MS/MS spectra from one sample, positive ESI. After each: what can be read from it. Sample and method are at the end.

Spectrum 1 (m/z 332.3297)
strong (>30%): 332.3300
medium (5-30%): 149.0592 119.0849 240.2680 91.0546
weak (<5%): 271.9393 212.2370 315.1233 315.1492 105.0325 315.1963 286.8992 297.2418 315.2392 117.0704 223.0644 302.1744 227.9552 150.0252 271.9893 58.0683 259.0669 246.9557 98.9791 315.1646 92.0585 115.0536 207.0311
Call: Ion formula probably C23H42N+. Elutes at 817 s.
Annotated peaks: m/z 332.3300 C23H42N+ precursor | m/z 240.2680 C16H34N+ (C7H8 lost) | m/z 212.2370 C14H30N+ | m/z 119.0849 C9H11+ | m/z 117.0704 C9H9+ | m/z 91.0546 C7H7+

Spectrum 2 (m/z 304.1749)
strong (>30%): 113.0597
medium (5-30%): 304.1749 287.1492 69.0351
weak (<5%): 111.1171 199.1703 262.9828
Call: [M+NH4]+ of C14H22O6, probably C=C(C)C(=O)OCCOCCOCCOC(=O)C(=C)C. Likely class: Carboxylic acids and derivatives. Elutes at 846 s.
Annotated peaks: m/z 304.1749 C14H26NO6+ precursor | m/z 287.1492 C14H23O6+ (NH3 lost) | m/z 113.0597 C6H9O2+
Possible structures for C14H22O6 [M+NH4]+ (probability): 0.79 C=C(C)C(=O)OCCOCCOCCOC(=O)C(=C)C | 0.21 not listed

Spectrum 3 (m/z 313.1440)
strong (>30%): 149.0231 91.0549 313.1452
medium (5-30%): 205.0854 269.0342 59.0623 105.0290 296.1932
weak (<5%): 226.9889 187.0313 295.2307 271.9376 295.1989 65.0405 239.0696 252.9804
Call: Fragments with one fitting formula: 91.0549 C7H7+. Formula candidates: C19H21O4+ (score 0.31, explains 48%). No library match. Elutes at 874 s.

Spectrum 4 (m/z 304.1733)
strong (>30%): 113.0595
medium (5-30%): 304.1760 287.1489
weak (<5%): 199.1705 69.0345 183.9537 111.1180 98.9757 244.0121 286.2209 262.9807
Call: Formula candidates: C14H26NO6+ (score 0.51, explains 38%). If right, neutral C14H22O6, [M+NH4]+. Assuming C14H26NO6+: peaks explained: 287.1489 C14H23O6+, 113.0595 C6H9O2+. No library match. Elutes at 898 s.

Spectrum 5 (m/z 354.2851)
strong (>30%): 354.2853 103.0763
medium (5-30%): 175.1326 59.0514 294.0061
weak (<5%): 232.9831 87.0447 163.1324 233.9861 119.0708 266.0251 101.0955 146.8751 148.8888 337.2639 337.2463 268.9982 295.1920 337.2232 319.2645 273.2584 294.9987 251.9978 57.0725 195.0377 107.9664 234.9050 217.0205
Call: [M+NH4]+ of C17H36O6; a weak lead is CCCCOCCOCCOCOCCOCCOCCCC or something close to it. Likely class: Organooxygen compounds. Elutes at 919 s.
Annotated peaks: m/z 354.2853 C17H40NO6+ precursor | m/z 175.1326 C9H19O3+ | m/z 163.1324 C8H19O3+ | m/z 119.0708 C5H11O3+ | m/z 103.0763 C5H11O2+ | m/z 101.0955 C6H13O+ | m/z 87.0447 C4H7O2+
Possible structures for C17H36O6 [M+NH4]+ (probability): 0.36 CCCCOCCOCCOCOCCOCCOCCCC | 0.64 not listed

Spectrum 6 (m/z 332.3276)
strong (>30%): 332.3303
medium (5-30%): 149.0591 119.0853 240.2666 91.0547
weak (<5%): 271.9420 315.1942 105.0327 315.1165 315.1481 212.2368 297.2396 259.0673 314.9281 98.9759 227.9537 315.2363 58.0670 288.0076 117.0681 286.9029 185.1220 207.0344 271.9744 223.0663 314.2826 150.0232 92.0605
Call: Ion formula probably C23H42N+. Elutes at 947 s.

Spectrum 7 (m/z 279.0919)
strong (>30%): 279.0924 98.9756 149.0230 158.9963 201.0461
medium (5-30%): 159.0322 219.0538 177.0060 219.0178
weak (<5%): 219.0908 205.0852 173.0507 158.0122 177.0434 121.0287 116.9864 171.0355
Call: Composition C18H16OP+; not identified further. Some main peaks are unassigned, so the spectrum may be mixed. Elutes at 969 s.

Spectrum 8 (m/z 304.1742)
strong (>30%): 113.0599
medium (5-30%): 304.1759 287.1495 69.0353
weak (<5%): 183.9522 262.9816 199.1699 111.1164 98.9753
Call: [M+NH4]+ of C14H22O6, probably C=C(C)C(=O)OCCOCCOCCOC(=O)C(=C)C. Likely class: Carboxylic acids and derivatives. Elutes at 984 s.
Annotated peaks: m/z 304.1759 C14H26NO6+ precursor | m/z 287.1495 C14H23O6+ (NH3 lost) | m/z 113.0599 C6H9O2+
Possible structures for C14H22O6 [M+NH4]+ (probability): 0.79 C=C(C)C(=O)OCCOCCOCCOC(=O)C(=C)C | 0.21 not listed

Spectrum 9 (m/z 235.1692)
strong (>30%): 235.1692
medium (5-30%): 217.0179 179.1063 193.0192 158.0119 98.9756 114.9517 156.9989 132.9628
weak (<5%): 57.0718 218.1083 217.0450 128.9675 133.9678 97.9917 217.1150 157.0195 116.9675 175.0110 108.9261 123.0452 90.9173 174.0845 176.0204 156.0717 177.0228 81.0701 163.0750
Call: Ion C15H23O2+, likely [M+H]+ of C15H22O2; structure open. Elutes at 1002 s.

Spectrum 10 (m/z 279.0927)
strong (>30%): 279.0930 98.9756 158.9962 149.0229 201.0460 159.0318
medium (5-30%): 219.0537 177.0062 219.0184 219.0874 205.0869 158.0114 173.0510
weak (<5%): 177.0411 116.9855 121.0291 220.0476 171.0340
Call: Composition C18H16OP+; not identified further. Some main peaks are unassigned, so the spectrum may be mixed. Elutes at 1007 s.

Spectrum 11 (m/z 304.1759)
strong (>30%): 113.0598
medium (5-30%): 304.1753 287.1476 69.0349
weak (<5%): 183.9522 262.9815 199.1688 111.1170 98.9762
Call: [M+NH4]+ of C14H22O6, probably C=C(C)C(=O)OCCOCCOCCOC(=O)C(=C)C. Likely class: Carboxylic acids and derivatives. Elutes at 1035 s.
Annotated peaks: m/z 304.1753 C14H26NO6+ precursor | m/z 287.1476 C14H23O6+ (NH3 lost) | m/z 113.0598 C6H9O2+
Possible structures for C14H22O6 [M+NH4]+ (probability): 0.79 C=C(C)C(=O)OCCOCCOCCOC(=O)C(=C)C | 0.21 not listed

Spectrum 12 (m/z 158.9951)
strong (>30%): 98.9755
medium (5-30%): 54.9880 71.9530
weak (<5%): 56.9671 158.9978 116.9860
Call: Reads as inorganic or metal-containing ion. Elutes at 1066 s.

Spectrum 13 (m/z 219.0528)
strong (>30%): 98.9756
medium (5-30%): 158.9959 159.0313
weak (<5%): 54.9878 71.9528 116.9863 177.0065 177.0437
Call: Reads as metal adduct ion. Elutes at 1066 s.

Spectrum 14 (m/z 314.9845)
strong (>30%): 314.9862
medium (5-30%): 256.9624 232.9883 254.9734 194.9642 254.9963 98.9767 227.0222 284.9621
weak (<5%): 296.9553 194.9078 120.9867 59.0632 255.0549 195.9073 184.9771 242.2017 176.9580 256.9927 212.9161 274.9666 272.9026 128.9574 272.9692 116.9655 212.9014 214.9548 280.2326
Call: Reads as inorganic or metal-containing ion. A better scan would help confirm this. Elutes at 1067 s.

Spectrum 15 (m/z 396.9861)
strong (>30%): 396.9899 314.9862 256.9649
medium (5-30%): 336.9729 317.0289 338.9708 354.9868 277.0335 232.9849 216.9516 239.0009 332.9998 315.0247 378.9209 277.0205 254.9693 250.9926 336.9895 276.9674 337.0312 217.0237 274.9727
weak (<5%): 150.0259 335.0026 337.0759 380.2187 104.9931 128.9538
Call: Reads as inorganic or metal-containing ion. A better scan would help confirm this. Elutes at 1067 s.

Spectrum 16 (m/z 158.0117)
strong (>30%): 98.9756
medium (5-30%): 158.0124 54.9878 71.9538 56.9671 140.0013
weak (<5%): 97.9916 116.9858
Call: Reads as inorganic or metal-containing ion. Elutes at 1078 s.

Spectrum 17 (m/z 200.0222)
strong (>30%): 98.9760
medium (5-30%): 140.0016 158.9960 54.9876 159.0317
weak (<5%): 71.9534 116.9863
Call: Probably not a sample metabolite as such: calcium adduct ion, CaC6H10NO4+. Elutes at 1091 s.

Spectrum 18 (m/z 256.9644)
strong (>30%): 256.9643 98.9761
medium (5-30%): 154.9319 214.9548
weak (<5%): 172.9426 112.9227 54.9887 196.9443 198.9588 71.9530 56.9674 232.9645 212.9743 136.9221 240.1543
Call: Reads as inorganic or metal-containing ion. Elutes at 1091 s.

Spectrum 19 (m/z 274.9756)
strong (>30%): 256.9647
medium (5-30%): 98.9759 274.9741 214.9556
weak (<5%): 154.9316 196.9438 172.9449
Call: Reads as inorganic or metal-containing ion. Elutes at 1092 s.

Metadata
Organism or sample type: Homo sapiens
Material: fasted plasma
Clinical group: bipolar disorder (type I)
Method: positive mode QTOF
Study: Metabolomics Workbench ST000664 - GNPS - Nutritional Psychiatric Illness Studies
